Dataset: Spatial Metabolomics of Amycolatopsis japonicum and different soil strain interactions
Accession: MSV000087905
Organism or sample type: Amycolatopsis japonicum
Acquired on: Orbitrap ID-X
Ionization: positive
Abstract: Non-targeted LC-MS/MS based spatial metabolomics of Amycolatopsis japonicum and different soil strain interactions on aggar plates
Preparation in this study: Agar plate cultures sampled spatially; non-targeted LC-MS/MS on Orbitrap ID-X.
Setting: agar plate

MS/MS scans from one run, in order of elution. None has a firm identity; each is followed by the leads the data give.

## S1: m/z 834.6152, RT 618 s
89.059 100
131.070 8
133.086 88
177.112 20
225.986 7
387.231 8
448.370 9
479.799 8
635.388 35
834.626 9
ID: Tentatively CCCCCCCCCCCCCOCCOCCOCCOCCOCCOCCOCCOCCOCCOCCOCCOCCOCCOCCO or a related isomer (C41H84O15, [M+NH4]+). This scan alone may not settle the call.
Peak formulas, by exact mass: 387.231 C27H31O2+; 177.112 C8H17O4+; 133.086 C6H13O3+; 131.070 C6H11O3+; 89.059 C4H9O2+
Ranked candidates for C41H84O15 [M+NH4]+: CCCCCCCCCCCCCOCCOCCOCCOCCOCCOCCOCCOCCOCCOCCOCCOCCOCCOCCO 0.62; something else 0.38

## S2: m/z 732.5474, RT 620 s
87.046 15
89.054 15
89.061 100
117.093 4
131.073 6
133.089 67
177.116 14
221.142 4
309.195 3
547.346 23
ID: Ion formula probably C36H78NO13+. This scan alone may not settle the call. Much of the strong signal is not assigned to this ion.

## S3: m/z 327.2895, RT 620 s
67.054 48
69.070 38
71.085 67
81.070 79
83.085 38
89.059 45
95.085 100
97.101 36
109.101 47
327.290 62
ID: Tentatively the lipid MG 17:0 (C20H40O4, [M+H-H2O]+).
Peak formulas, by exact mass: 327.290 C20H39O3+ precursor; 109.101 C8H13+; 97.101 C7H13+; 95.085 C7H11+; 83.085 C6H11+; 81.070 C6H9+; 71.085 C5H11+; 69.070 C5H9+; 67.054 C5H7+

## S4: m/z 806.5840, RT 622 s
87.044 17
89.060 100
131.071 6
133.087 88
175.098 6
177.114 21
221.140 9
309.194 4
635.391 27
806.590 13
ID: Fragments with one fitting formula: 89.060 C4H9O2+, 87.044 C4H7O2+. Often a marker: 89.060 (polyethylene glycol unit); isomers are possible.

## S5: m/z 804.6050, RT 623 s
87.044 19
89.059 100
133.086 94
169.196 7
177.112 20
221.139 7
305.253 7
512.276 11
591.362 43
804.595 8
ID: Ion formula probably C40H86NO14+. Likely class: Organooxygen compounds.
Peak formulas, by exact mass: 804.595 C40H86NO14+ precursor; 221.139 C10H21O5+; 177.112 C8H17O4+; 133.086 C6H13O3+; 89.059 C4H9O2+; 87.044 C4H7O2+
Ranked candidates for C40H82O14 [M+NH4]+: CCCCCCCCCCCCCCOCCOCCOCCOCCOCCOCCOCCOCCOCCOCCOCCOCCOCCO 0.42; something else 0.58

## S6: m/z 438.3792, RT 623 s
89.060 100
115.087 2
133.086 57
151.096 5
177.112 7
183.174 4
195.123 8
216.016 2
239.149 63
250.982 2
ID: Ion C23H52NO6+, likely [M+NH4]+ of C23H48O6; structure open.
Peak formulas, by exact mass: 239.149 C10H23O6+; 195.123 C8H19O5+; 151.096 C6H15O4+
Ranked candidates for C23H48O6 [M+NH4]+: 2-[2-[2-[2-(2-tridecoxyethoxy)ethoxy]ethoxy]ethoxy]ethanol, CCCCCCCCCCCCCOCCOCCOCCOCCOCCO 0.13; CCCCCCCCCCCC(C)OCCOCCOCCOCCOCCO (in silico) 0.08; CCCCCCCC(CCCCC)OCCOCCOCCOCCOCCO 0.03; something else 0.76

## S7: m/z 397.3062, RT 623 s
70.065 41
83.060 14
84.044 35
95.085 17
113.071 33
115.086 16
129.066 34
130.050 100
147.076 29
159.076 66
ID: Tentatively the lipid FA 17:1 amide of glutamine (C22H40N2O4, [M+H]+).
Peak formulas, by exact mass: 159.076 C6H11N2O3+; 147.076 C5H11N2O3+; 130.050 C5H8NO3+; 129.066 C5H9N2O2+; 115.086 C5H11N2O+; 113.071 C5H9N2O+; 95.085 C7H11+; 84.044 C4H6NO+; 83.060 C4H7N2+; 70.065 C4H8N+

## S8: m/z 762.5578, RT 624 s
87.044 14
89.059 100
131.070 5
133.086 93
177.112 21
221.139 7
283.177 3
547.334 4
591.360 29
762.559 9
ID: Ion formula probably C37H80NO14+. Likely class: Organooxygen compounds.
Peak formulas, by exact mass: 762.559 C37H80NO14+ precursor; 221.139 C10H21O5+; 177.112 C8H17O4+; 133.086 C6H13O3+; 131.070 C6H11O3+; 89.059 C4H9O2+; 87.044 C4H7O2+
Ranked candidates for C37H76O14 [M+NH4]+: CCCCCCCCCCCOCCOCCOCCOCCOCCOCCOCCOCCOCCOCCOCCOCCOCCO 0.49; something else 0.51
